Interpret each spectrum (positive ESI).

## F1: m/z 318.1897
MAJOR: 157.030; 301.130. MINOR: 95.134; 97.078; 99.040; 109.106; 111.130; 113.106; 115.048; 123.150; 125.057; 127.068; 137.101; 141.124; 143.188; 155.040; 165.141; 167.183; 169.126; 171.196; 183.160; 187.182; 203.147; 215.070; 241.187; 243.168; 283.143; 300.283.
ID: Ion formula C15H28NO6+; adduct and structure open. A better scan would help confirm this. Much of the strong signal is not assigned to this ion. Retention 13.5 min.

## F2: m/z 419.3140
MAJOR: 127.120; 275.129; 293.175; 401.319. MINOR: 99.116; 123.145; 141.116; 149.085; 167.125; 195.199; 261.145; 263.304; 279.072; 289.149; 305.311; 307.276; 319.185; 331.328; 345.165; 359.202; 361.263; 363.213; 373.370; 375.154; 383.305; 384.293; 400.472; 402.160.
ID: Ion formula C26H43O4+; adduct and structure open. A better scan would help confirm this. Much of the strong signal is not assigned to this ion. Retention 13.5 min.

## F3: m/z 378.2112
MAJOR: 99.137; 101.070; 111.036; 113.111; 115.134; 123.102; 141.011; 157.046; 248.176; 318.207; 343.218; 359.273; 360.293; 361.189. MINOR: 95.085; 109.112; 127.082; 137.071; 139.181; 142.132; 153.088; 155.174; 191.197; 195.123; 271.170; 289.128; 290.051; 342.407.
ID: Tentative composition C17H32NO8+. A better scan would help confirm this. Retention 13.5 min.

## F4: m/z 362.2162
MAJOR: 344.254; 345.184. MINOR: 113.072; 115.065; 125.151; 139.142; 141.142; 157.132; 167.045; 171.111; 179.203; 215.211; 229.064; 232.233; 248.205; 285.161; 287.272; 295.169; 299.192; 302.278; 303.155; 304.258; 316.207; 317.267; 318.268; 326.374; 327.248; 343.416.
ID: Ion formula C17H32NO7+; adduct and structure open. A better scan would help confirm this. Retention 13.8 min.

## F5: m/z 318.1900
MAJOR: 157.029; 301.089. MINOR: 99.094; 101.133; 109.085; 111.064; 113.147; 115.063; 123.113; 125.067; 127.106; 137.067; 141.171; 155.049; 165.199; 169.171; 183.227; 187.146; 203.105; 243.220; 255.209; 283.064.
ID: Ion formula C15H28NO6+; adduct and structure open. A better scan would help confirm this. Much of the strong signal is not assigned to this ion. Retention 13.9 min.

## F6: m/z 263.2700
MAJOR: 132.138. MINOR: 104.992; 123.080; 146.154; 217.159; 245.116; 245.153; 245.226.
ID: Tentative composition C14H35N2O2+. Confidence 0.74. Retention 14.1 min.
Peak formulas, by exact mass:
  132.138 C7H18NO+

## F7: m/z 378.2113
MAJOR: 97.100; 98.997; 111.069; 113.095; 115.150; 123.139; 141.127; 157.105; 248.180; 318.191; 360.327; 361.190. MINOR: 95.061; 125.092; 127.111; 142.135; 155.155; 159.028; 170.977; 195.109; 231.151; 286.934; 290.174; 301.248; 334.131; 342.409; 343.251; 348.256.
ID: Neutral losses: C2H4O2 to 318.191. Fragments with one fitting formula: 141.127 C9H17O+. Retention 14.1 min.

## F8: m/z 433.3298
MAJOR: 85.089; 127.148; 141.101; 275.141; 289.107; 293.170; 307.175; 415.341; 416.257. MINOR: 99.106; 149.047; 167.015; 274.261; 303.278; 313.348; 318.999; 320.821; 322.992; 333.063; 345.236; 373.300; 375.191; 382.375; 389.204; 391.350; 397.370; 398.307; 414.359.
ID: Tentative composition C27H45O4+. Much of the strong signal is not assigned to this ion. Retention 14.3 min.

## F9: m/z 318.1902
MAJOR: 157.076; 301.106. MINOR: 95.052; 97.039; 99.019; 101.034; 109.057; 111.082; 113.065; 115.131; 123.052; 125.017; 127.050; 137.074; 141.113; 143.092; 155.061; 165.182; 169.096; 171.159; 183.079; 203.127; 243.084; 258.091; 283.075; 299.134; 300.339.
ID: Ion formula C15H28NO6+; adduct and structure open. A better scan would help confirm this. Much of the strong signal is not assigned to this ion. Retention 14.4 min.

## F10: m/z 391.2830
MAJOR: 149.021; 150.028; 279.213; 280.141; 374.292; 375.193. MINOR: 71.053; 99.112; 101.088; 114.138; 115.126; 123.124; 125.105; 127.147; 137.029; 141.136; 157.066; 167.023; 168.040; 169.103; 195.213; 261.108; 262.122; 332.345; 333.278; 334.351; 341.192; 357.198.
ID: Tentative composition C24H39O4+. Much of the strong signal is not assigned to this ion. Retention 14.4 min.

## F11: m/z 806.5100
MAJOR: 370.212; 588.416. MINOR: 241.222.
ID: Tentative composition C46H74NNaO7P+. Another ion of the same compound would help confirm this. Confidence 0.63. Retention 14.5 min.
Peak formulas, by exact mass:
  370.212 C17H34NNaO4P+

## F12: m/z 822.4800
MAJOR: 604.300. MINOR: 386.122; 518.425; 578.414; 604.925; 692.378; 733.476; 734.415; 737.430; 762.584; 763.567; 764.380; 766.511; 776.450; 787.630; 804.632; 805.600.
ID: Tentative composition C48H69KN3O6+. Another ion of the same compound would help confirm this. Retention 14.5 min.

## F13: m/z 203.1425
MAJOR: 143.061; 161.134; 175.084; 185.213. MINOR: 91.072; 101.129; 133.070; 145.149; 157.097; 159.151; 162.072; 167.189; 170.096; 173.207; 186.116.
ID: Tentative composition C14H19O+. May be an in-source fragment. Retention 14.6 min.

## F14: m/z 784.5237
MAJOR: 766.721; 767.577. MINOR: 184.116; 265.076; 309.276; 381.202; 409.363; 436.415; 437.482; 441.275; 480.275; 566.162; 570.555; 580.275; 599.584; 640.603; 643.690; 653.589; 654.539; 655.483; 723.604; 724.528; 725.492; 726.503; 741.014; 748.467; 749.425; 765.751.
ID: Tentative composition C46H75NO7P+. A better scan would help confirm this. Much of the strong signal is not assigned to this ion. Retention 14.6 min.

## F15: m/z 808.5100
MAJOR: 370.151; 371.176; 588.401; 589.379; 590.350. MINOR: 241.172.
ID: Tentative composition C48H69N3NaO6+. The selected precursor is its M+2 isotope peak. Confidence 0.58. Retention 14.6 min.

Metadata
Sample origin: Homo sapiens
Acquired on: LTQ Velos ETD
Preparation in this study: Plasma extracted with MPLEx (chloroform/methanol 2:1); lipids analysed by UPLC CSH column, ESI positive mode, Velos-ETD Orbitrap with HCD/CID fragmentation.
Material: blood plasma
Method: LC-MS/MS lipidomics, positive mode
Title: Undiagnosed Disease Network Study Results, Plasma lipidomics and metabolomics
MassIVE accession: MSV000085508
